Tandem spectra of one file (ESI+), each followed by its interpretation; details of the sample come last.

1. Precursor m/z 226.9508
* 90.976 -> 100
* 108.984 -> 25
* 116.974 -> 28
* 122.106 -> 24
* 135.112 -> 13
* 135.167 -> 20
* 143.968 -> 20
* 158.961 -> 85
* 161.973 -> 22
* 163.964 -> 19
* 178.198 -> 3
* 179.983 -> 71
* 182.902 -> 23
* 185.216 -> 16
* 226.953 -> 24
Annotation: Likely salt cluster ion: C3H3O6Na4+. This scan alone may not settle the call. Confidence 0.95. It comes off at 9.4 min.

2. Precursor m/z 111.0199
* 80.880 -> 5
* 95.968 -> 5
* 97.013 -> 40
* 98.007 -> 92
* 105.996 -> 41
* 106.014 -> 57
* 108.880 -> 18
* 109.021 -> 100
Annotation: Tentative composition C2H8O3P+. This scan alone may not settle the call. Some main peaks are unassigned, so the spectrum may be mixed. It comes off at 9.3 min.

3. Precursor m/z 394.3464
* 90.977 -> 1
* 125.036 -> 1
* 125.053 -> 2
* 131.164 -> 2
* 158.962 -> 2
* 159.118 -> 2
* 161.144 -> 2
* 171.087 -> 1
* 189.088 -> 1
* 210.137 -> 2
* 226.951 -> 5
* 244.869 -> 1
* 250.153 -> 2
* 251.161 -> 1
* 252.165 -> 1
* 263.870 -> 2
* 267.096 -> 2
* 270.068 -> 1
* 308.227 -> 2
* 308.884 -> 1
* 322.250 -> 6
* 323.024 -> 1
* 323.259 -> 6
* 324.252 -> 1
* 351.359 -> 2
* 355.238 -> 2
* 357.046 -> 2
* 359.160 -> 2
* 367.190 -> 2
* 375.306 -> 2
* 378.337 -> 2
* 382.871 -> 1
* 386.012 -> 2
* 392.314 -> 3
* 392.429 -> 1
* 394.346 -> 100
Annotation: Composition C28H44N+; not identified further. This scan alone may not settle the call. It comes off at 9.4 min.

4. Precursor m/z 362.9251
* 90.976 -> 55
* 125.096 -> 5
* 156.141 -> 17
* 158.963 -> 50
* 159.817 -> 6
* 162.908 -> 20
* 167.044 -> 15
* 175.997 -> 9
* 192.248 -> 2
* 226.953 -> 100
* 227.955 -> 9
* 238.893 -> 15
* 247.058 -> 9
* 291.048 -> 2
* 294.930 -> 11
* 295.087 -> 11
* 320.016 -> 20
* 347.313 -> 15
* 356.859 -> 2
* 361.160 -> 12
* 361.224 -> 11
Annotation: Reads as inorganic or metal-containing ion. Confidence 0.80. It comes off at 9.9 min.

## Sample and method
Species: Homo sapiens
Mass spectrometer: maXis
Treatment: personal products resumed
Clinical group: healthy
Material: skin swab, Foot
Time: week 9
Method: C18 positive ESI, maXis Q-TOF
Title: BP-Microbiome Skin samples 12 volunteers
